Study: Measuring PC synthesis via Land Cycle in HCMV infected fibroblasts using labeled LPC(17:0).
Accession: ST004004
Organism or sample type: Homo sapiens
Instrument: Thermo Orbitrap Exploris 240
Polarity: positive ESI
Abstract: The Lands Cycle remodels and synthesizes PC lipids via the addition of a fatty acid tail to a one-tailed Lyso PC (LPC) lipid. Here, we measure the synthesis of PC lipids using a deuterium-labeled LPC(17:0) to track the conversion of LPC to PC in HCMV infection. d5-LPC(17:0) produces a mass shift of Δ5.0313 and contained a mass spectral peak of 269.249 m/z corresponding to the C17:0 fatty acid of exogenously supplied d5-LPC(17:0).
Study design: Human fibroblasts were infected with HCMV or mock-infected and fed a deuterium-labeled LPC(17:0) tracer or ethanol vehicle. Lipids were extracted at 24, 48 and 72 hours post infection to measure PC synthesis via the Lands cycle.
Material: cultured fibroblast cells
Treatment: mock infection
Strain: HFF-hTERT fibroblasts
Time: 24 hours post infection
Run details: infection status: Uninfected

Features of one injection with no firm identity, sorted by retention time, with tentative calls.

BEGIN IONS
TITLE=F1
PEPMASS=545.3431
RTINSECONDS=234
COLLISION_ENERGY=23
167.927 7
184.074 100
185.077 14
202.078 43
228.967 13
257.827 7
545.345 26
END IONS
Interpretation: Tentatively the lipid LPC 20:4 (C28H50NO7P, [M+H]+). What was isolated is the M+1 isotope of that ion. (p = 0.53)

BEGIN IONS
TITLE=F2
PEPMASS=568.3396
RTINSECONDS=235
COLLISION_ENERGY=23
66.903 5
136.884 5
184.073 100 C5H15NO4P+
197.961 6
202.078 34
203.084 5
439.863 4
568.341 10 C30H51NO7P+ (precursor)
END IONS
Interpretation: Tentatively the lipid LPC 22:6 (C30H50NO7P, [M+H]+). (p = 0.57)

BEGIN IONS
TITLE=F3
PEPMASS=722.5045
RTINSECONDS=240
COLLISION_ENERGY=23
82.944 19
89.060 98 C4H9O2+
133.086 100 C6H13O3+
167.946 17
170.169 24
177.113 68 C8H17O4+
202.089 30
247.206 37 C17H27O+
291.232 61 C19H31O2+
310.290 19
334.693 17
705.477 49 C37H69O12+ (NH3 lost)
722.504 61 C37H72NO12+ (precursor)
END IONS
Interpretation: Ion formula probably C37H72NO12+. (p = 0.74).
Structure candidates for C37H68O12 [M+NH4]+, most likely first: CCCCCCCCCc1ccc(OCCOCCOCCOCCOCCOCCOCCOCCOCCOCCOCCO)cc1, p=24%; none of these, p=76%

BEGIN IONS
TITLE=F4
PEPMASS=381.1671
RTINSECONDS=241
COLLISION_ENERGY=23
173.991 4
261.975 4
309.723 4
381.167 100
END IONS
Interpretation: Ion formula probably C21H26NaO5+. Another ion of the same compound would help confirm this.

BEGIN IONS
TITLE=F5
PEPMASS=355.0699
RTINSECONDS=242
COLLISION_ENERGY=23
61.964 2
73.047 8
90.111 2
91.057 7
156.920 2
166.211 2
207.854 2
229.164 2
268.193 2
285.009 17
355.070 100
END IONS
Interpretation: Likely siloxane background ion. (p = 0.95)

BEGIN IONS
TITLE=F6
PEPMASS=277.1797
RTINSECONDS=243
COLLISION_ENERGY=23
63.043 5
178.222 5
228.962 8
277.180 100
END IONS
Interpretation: Ion formula probably C17H25O3+. This scan alone may not settle the call.

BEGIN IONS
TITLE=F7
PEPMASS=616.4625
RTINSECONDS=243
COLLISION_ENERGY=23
89.060 72 C4H9O2+
89.113 55
133.086 100 C6H13O3+
482.706 50
513.090 52
531.768 55
599.435 60 C30H63O11+ (NH3 lost)
END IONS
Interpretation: Likely formula C30H62O11 ([M+NH4]+, ion C30H66NO11+). (p = 0.74) The spectrum may be mixed.
Structure candidates for C30H62O11 [M+NH4]+, most likely first: CCCCCCCCCCOCCOCCOCCOCCOCCOCCOCCOCCOCCOCCO, p=27%; none of these, p=73%

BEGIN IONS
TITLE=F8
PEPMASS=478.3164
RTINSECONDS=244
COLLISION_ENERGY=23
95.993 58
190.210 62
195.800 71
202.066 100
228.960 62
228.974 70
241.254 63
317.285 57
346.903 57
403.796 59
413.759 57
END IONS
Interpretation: Ion formula probably C27H44NO6+. This scan alone may not settle the call. Some main peaks are unassigned, so the spectrum may be mixed.

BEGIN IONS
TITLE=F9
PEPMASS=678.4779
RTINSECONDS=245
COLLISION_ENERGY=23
88.978 14
89.060 71 C4H9O2+
133.086 100 C6H13O3+
161.070 14
177.113 38 C8H17O4+
291.232 47 C19H31O2+
293.076 14
335.257 23 C21H35O3+
568.841 14
617.124 17
627.241 15
661.452 51 C35H65O11+ (NH3 lost)
666.487 15
678.477 37 C35H68NO11+ (precursor)
END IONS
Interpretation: [M+NH4]+ of C35H64O11; best candidate, uncertain: CCCCCCCCCc1ccc(OCCOCCOCCOCCOCCOCCOCCOCCOCCOCCO)cc1. (p = 0.56).
Structure candidates for C35H64O11 [M+NH4]+, most likely first: CCCCCCCCCc1ccc(OCCOCCOCCOCCOCCOCCOCCOCCOCCOCCO)cc1, p=56%; CCCCCCCCCc1ccccc1OCCOCCOCCOCCOCCOCCOCCOCCOCCOCCO, p=4%; none of these, p=40%

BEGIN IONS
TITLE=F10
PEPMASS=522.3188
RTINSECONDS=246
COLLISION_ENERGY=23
75.957 3
120.963 4
145.857 3
184.073 100 C5H15NO4P+
228.969 6
307.738 4
340.378 3
479.217 4
522.319 17 C25H49NO8P+ (precursor)
END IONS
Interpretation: Ion formula probably C25H49NO8P+. Class: Glycerophospholipids. (p = 0.78)

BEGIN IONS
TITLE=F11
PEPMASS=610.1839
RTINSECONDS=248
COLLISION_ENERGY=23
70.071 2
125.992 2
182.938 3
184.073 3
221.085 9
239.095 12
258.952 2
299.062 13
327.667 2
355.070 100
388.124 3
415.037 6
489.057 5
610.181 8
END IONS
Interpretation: Likely siloxane background ion. (p = 0.95)

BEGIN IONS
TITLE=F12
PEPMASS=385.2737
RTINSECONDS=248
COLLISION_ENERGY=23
67.054 9 C5H7+
79.054 6 C6H7+
81.070 8 C6H9+
93.070 14 C7H9+
95.086 9 C7H11+
107.086 6 C8H11+
117.070 4 C9H9+
119.085 9 C9H11+
133.101 8 C10H13+
143.085 5 C11H11+
216.066 4
385.274 100 C25H37O3+ (precursor)
END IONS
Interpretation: Composition C25H37O3+; not identified further. This scan alone may not settle the call. (p = 0.97)

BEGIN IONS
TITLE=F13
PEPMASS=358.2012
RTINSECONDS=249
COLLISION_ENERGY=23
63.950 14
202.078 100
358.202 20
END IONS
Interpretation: Ion formula probably C21H28NO4+. This scan alone may not settle the call.

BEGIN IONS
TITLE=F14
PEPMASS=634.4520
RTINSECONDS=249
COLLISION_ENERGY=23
89.060 37 C4H9O2+
133.086 100 C6H13O3+
177.112 38 C8H17O4+
184.073 22 C9H12O4+•
205.185 18
247.206 20 C17H27O+
291.232 63 C19H31O2+
335.258 22 C21H35O3+
356.146 17
491.283 20 C24H43O10+ (C9H21N lost)
532.601 18
617.426 51 C33H61O10+ (NH3 lost)
624.560 17
634.454 57 C33H64NO10+ (precursor)
END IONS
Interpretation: [M+NH4]+ of C33H60O10; best candidate, uncertain: Nonoxynol-9, CCCCCCCCCc1ccc(OCCOCCOCCOCCOCCOCCOCCOCCOCCO)cc1. Class: Phenol ethers. (p = 0.63).
Structure candidates for C33H60O10 [M+NH4]+, most likely first: Nonoxynol-9, CCCCCCCCCc1ccc(OCCOCCOCCOCCOCCOCCOCCOCCOCCO)cc1, p=63%; CCCCCCC(C)(C)c1ccc(OCCOCCOCCOCCOCCOCCOCCOCCOCCO)cc1, p=7%; CCC(C)CCC(CC)c1ccc(OCCOCCOCCOCCOCCOCCOCCOCCOCCO)cc1, p=6%; CCC(C)CC(C)(CC)c1ccc(OCCOCCOCCOCCOCCOCCOCCOCCOCCO)cc1, p=4%; none of these, p=20%

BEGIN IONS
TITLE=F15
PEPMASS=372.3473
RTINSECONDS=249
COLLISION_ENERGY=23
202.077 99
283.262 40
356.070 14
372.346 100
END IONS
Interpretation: Ion formula probably C22H46NO3+. This scan alone may not settle the call. The spectrum may be mixed.

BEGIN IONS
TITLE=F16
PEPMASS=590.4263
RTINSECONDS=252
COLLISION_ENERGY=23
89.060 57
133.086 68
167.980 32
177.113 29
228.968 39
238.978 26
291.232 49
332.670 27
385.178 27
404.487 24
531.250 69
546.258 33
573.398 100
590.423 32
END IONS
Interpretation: Likely formula C31H56O9 ([M+NH4]+, ion C31H60NO9+). Some main peaks are unassigned, so the spectrum may be mixed.

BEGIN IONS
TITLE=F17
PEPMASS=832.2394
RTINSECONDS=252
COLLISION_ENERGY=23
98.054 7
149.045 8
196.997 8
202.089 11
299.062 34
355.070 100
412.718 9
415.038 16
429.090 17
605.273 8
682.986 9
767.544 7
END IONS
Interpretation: Likely siloxane background ion. This scan alone may not settle the call. (p = 0.93)

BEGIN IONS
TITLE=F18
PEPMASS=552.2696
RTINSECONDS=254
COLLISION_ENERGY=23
62.083 3
102.058 4
120.966 6
145.998 5 C2H6NNaO3P+
164.008 49 C2H8NNaO4P+
210.124 4
228.966 5
284.344 4
411.251 42
419.713 4
463.222 13 C23H37NaO6P+ (C3H7NO2 lost)
509.227 100 C24H39NaO8P+ (C2H5N lost)
552.270 67 C26H44NNaO8P+ (precursor)
END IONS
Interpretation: Ion formula probably C26H44NNaO8P+.

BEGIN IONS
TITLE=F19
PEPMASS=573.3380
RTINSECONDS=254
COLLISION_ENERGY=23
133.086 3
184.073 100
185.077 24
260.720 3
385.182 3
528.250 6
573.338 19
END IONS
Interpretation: Ion formula probably C29H51NO8P+. What was isolated is the M+1 isotope of that ion. (p = 0.71)

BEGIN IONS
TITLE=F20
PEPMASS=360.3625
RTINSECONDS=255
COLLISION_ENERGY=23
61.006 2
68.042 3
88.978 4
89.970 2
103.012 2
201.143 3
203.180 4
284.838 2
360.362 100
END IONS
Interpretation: Ion formula probably C25H46N+. This scan alone may not settle the call.

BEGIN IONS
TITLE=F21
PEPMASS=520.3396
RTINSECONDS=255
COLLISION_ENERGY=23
97.057 5
184.073 100 C5H15NO4P+
405.209 5
434.261 4
502.332 6
520.339 18 C26H51NO7P+ (precursor)
END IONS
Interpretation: Probably LPC 18:2, C26H50NO7P, as [M+H]+. (p = 0.81)

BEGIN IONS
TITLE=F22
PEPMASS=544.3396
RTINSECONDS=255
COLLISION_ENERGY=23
184.073 100 C5H15NO4P+
526.328 3
544.339 13 C28H51NO7P+ (precursor)
END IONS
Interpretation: Tentatively the lipid LPC 20:4 (C28H50NO7P, [M+H]+). (p = 0.52)

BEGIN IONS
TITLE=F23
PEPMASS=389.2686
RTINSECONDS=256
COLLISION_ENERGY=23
57.034 27 C3H5O+
67.054 9 C5H7+
93.070 9 C7H9+
95.086 17 C7H11+
103.039 100 C4H7O3+
107.086 12 C8H11+
119.085 12 C9H11+
121.101 11 C9H13+
157.050 18 C7H9O4+
202.089 14
203.180 9 C15H23+ (C9H14O4 lost)
228.964 8
269.226 11 C20H29+ (C4H8O4 lost)
389.268 44 C24H37O4+ (precursor)
END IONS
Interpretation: Ion formula probably C24H37O4+. This scan alone may not settle the call. (p = 0.70)

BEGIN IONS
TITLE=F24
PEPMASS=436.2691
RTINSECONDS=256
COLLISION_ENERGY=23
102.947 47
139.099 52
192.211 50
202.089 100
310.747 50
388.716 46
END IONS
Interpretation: Ion formula probably C24H38NO6+. This scan alone may not settle the call. Some main peaks are unassigned, so the spectrum may be mixed.

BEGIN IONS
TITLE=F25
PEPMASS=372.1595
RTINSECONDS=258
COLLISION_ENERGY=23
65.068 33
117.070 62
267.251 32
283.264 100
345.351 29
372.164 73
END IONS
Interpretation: Ion formula probably C24H22NO3+. This scan alone may not settle the call.

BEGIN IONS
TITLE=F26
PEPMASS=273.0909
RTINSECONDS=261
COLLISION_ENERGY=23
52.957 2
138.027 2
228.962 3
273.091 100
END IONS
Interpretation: Ion formula probably C19H13O2+. This scan alone may not settle the call.

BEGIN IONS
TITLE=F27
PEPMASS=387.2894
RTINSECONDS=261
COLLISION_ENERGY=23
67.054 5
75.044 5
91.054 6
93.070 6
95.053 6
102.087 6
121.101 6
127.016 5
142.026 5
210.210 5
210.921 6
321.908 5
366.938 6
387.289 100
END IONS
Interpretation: Ion formula probably C25H39O3+.

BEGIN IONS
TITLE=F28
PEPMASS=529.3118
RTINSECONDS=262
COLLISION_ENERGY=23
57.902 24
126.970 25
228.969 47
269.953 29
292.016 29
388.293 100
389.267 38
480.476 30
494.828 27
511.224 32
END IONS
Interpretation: Ion formula probably C27H47NO7P+. What was isolated is the M+1 isotope of that ion.

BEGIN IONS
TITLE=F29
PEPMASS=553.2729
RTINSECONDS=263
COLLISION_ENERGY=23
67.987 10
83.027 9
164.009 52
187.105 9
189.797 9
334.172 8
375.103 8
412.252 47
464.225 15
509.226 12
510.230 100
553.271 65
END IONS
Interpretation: Ion formula probably C26H44NNaO8P+. What was isolated is the M+1 isotope of that ion.
